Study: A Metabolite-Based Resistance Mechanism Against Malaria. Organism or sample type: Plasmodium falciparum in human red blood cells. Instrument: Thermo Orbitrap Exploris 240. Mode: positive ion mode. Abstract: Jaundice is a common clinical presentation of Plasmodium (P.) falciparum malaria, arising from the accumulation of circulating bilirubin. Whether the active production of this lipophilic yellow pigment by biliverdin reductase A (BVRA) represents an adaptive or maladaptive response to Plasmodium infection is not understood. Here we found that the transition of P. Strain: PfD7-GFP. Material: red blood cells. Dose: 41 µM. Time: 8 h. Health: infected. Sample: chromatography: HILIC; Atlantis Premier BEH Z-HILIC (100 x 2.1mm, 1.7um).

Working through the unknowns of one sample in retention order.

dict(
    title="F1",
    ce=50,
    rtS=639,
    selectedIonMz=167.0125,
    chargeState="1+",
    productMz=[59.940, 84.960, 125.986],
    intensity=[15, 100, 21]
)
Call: Reads as inorganic or metal-containing ion. A better scan would help confirm this. (p = 0.78)

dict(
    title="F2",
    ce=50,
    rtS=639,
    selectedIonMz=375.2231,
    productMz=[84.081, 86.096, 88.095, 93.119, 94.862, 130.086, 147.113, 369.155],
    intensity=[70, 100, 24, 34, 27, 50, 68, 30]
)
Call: Tentatively aspartylisoleucyllysine, CCC(C)C(NC(=O)C(N)CC(=O)O)C(=O)NC(CCCCN)C(=O)O or a related isomer (C16H30N4O6, [M+H]+). Likely class: Polypeptides. (p = 0.51).
Fragment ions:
  147.113 C6H15N2O2+
  130.086 C6H12NO2+
  86.096 C5H12N+
  84.081 C5H10N+

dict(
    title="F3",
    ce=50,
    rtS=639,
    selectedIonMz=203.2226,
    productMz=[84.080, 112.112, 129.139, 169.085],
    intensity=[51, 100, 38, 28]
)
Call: [M+H]+ of C10H26N4, probably Spermine, NCCCNCCCCNCCCN. Some main peaks are unassigned, so the spectrum may be mixed.

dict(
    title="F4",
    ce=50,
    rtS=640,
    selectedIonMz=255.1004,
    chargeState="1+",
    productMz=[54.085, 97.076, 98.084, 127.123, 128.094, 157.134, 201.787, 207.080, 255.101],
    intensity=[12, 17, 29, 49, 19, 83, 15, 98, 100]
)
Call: Best ion formula, uncertain: C8H19N2O5S+. A better scan would help confirm this. (p = 0.77).
Fragment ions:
  255.101 C8H19N2O5S+ precursor
  207.080 C7H15N2O3S+ (loss of CH4O2)
  157.134 C8H17N2O+ (loss of H2O4S)
  127.123 C7H15N2+ (loss of CH4O5S)
  97.076 C5H9N2+ (loss of C3H10O5S)

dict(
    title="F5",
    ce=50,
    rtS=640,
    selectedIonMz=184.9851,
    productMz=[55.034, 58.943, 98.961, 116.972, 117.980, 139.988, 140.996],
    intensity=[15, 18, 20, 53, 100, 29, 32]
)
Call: Reads as inorganic or metal-containing ion. (p = 0.80)

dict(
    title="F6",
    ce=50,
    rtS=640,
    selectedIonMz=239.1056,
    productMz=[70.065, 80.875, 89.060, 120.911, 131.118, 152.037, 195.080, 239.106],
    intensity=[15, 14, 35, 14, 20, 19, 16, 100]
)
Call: [M+H]+ of C8H18N2O4S, probably 4-(2-Hydroxyethyl)-1-piperazineethanesulfonic acid, O=S(=O)(O)CCN1CCN(CCO)CC1. (p = 0.82) The spectrum may be mixed.
Fragment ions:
  239.106 C8H19N2O4S+ precursor
  195.080 C6H15N2O3S+ (loss of C2H4O)
  152.037 C4H10NO3S+ (loss of C4H9NO)
  131.118 C6H15N2O+ from *N1CCN(CCO)CC1
  89.060 C4H9O2+ (loss of C4H10N2O2S)
  70.065 C4H8N+ (loss of C4H11NO4S)
Chance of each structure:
  4-(2-Hydroxyethyl)-1-piperazineethanesulfonic acid, O=S(=O)(O)CCN1CCN(CCO)CC1 as [M+H]+: 82%
  O=S(=O)(O)CC[N+]1(CCO)CCNCC1 as [M]+: 9%
  something else: 9%

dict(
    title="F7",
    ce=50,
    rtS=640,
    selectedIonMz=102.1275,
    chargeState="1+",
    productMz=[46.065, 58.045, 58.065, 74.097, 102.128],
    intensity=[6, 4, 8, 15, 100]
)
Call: [M+H]+ of C6H15N, probably Triethylamine, CCN(CC)CC. Likely class: Organonitrogen compounds. (p = 0.71).
Fragment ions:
  102.128 C6H16N+ precursor
  74.097 C4H12N+ (loss of C2H4)
  58.065 C3H8N+ (loss of C3H8)
  46.065 C2H8N+ (loss of C4H8)
Chance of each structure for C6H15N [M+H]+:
  Triethylamine, CCN(CC)CC: 71%
  something else: 29%

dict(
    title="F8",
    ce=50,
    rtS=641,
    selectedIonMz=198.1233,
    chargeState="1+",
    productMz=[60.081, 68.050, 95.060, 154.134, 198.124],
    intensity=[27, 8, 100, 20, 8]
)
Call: [M+H]+ of C9H15N3O2, probably Hercynine, C[N+](C)(C)C(Cc1cnc[nH]1)C(=O)[O-]. (p = 0.71).
Fragment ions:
  198.124 C9H16N3O2+ precursor
  154.134 C8H16N3+ (loss of CO2)
  95.060 C5H7N2+ (loss of C4H9NO2)
  68.050 C4H6N+ (loss of C5H10N2O2)
  60.081 C3H10N+ protonated trimethylamine
Chance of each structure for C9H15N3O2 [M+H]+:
  Hercynine, C[N+](C)(C)C(Cc1cnc[nH]1)C(=O)[O-]: 71%
  something else: 29%

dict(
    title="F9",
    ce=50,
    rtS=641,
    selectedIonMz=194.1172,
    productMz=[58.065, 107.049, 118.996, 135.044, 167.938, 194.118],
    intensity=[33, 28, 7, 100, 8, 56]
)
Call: Neutral losses: C3H9N to 135.044. Low-mass fragments fit 107.049 C7H7O+, 58.065 C3H8N+.

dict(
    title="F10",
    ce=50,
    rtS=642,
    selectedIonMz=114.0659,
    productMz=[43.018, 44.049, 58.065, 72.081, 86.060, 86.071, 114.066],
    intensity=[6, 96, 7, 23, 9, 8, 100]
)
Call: [M+H]+ of C4H7N3O, probably Creatinine, CN1CC(=O)NC1=N. (p = 0.87).
Fragment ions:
  114.066 C4H8N3O+ precursor
  86.071 C3H8N3+ (loss of CO)
  58.065 C3H8N+ (loss of CN2O)
  44.049 C2H6N+ (loss of C2H2N2O)
  43.018 C2H3O+ (loss of C2H5N3)
Chance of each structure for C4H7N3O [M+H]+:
  Creatinine, CN1CC(=O)NC1=N: 87%
  something else: 13%

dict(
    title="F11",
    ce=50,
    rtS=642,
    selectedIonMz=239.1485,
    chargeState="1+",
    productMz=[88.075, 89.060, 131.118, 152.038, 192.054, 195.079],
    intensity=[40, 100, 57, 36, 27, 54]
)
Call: Tentatively pentaethylene glycol, OCCOCCOCCOCCOCCO (C10H22O6, [M+H]+). The spectrum may be mixed.

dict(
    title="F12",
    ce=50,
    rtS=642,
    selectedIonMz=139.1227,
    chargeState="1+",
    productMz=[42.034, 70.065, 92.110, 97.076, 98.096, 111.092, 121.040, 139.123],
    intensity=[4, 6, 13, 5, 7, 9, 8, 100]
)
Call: The ion is C8H15N2+. (p = 0.99).
Fragment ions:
  139.123 C8H15N2+ precursor
  111.092 C6H11N2+ (loss of C2H4)
  98.096 C6H12N+ (loss of C2H3N)
  97.076 C5H9N2+ (loss of C3H6)
  70.065 C4H8N+ (loss of C4H7N)
  42.034 C2H4N+ (loss of C6H11N)

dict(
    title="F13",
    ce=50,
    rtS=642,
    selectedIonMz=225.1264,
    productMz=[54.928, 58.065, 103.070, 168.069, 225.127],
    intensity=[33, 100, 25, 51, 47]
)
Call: Best ion formula, uncertain: C8H21N2O3S+. (p = 0.87).
Fragment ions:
  225.127 C8H21N2O3S+ precursor
  168.069 C5H14NO3S+ (loss of C3H7N)
  58.065 C3H8N+ (loss of C5H13NO3S)

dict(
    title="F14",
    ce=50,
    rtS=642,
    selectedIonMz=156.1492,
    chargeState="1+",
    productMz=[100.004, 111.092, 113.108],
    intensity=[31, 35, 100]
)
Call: C8H18N3+; most likely C8H17N3 as [M+H]+. No structure assigned. (p = 0.78).
Fragment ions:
  113.108 C6H13N2+ (loss of C2H5N)
  111.092 C6H11N2+ (loss of C2H7N)
Chance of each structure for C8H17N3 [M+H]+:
  1-Ethyl-3-(3-dimethylaminopropyl)carbodiimide, CCN=C=NCCCN(C)C: 37%
  2-(2-propyl-4,5-dihydroimidazol-1-yl)ethanamine, CCCC1=NCCN1CCN: 3%
  something else: 60%

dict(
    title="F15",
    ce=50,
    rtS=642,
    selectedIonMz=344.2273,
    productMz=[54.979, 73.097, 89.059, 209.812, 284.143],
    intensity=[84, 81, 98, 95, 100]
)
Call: Best ion formula, uncertain: C14H34NO8+. Some main peaks are unassigned, so the spectrum may be mixed. The spectrum may be mixed.
